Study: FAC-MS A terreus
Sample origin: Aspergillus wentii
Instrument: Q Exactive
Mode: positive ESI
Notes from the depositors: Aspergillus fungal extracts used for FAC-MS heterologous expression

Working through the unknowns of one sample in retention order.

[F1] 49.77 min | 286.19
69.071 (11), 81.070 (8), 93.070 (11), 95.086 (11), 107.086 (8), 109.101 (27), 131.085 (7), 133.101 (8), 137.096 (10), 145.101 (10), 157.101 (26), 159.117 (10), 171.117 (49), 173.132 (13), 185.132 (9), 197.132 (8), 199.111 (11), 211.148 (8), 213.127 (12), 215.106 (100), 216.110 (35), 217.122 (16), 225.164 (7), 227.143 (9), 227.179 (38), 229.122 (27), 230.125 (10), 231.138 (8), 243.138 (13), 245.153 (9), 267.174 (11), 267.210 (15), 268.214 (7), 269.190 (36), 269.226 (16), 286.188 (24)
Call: Tentative composition C19H25O2+. What was isolated is the M+1 isotope of that ion. Confidence 0.56.

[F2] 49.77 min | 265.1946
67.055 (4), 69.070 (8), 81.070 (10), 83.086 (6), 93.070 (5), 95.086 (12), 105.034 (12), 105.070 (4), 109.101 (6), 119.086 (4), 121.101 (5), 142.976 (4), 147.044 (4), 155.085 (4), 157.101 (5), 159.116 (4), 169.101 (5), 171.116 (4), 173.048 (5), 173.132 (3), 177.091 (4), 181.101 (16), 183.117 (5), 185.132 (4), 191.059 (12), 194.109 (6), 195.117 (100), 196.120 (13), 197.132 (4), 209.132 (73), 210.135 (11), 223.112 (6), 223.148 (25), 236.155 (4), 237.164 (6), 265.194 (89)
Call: Fragments with one fitting formula: 157.101 C12H13+, 109.101 C8H13+, 95.086 C7H11+.

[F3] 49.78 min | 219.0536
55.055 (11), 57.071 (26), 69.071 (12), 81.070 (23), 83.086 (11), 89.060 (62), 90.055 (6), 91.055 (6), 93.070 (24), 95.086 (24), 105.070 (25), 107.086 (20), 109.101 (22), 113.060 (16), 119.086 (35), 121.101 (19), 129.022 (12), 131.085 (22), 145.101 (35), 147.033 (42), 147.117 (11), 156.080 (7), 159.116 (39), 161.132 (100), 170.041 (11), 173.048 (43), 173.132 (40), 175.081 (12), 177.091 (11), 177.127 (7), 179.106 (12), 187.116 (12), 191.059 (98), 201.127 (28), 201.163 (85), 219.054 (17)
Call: Fragments with one fitting formula: 113.060 C6H9O2+, 90.055 C3H8NO2+, 89.060 C4H9O2+. Possible markers: 89.060 (polyethylene glycol unit).

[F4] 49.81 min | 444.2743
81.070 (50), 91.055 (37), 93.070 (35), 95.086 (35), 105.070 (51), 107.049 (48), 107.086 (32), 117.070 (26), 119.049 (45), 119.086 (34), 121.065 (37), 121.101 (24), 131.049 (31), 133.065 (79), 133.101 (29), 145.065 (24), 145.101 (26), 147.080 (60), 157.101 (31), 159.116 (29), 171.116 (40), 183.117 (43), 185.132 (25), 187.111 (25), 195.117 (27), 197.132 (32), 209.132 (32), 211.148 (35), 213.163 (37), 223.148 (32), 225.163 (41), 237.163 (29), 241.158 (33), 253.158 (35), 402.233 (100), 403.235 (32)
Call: Fragments with one fitting formula: 171.116 C13H15+, 159.116 C12H15+, 157.101 C12H13+, 145.101 C11H13+, 133.101 C10H13+, 121.101 C9H13+, 121.065 C8H9O+, 119.086 C9H11+, 117.070 C9H9+, 107.086 C8H11+, 107.049 C7H7O+, 105.070 C8H9+, 95.086 C7H11+, 93.070 C7H9+.

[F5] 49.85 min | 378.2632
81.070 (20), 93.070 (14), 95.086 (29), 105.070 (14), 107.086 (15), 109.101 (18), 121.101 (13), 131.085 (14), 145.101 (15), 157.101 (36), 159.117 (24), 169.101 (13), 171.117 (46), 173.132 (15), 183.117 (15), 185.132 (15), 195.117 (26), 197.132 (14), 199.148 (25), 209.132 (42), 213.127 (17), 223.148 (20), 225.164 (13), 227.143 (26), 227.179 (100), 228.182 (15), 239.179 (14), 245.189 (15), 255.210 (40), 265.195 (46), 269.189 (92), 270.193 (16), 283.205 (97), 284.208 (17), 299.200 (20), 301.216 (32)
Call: Fragments with one fitting formula: 173.132 C13H17+, 171.117 C13H15+, 169.101 C13H13+, 159.117 C12H15+, 157.101 C12H13+, 145.101 C11H13+, 131.085 C10H11+, 121.101 C9H13+, 109.101 C8H13+, 107.086 C8H11+, 105.070 C8H9+, 95.086 C7H11+, 93.070 C7H9+.

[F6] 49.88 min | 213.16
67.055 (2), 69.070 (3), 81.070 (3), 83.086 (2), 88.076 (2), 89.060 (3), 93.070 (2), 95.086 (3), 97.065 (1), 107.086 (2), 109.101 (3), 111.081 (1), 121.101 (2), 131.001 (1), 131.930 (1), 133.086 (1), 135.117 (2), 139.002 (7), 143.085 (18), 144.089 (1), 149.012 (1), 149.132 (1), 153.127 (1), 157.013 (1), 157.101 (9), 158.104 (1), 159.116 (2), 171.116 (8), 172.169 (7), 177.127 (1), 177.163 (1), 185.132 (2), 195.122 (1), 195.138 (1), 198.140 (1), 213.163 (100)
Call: Fragments with one fitting formula: 153.127 C10H17O+, 149.132 C11H17+, 135.117 C10H15+, 121.101 C9H13+, 111.081 C7H11O+, 109.101 C8H13+, 107.086 C8H11+, 97.065 C6H9O+, 95.086 C7H11+, 93.070 C7H9+.

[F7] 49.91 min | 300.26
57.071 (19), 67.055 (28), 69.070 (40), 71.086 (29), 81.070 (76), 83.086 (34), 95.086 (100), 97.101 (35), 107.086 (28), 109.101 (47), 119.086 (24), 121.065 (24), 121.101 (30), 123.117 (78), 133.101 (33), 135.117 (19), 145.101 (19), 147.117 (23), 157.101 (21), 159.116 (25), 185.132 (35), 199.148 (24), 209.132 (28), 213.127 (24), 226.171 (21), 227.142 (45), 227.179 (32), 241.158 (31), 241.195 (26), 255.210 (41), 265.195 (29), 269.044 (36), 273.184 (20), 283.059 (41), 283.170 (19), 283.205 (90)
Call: Fragments with one fitting formula: 97.101 C7H13+, 95.086 C7H11+.

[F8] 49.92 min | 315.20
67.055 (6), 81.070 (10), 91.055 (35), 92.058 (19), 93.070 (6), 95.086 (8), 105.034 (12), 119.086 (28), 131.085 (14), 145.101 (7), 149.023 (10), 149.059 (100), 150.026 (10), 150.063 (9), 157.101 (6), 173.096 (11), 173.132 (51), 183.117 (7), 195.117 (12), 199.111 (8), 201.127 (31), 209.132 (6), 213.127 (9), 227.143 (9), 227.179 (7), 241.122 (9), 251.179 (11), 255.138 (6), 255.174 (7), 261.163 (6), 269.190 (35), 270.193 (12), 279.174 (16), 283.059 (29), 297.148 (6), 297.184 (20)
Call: Fragments with one fitting formula: 95.086 C7H11+, 93.070 C7H9+.
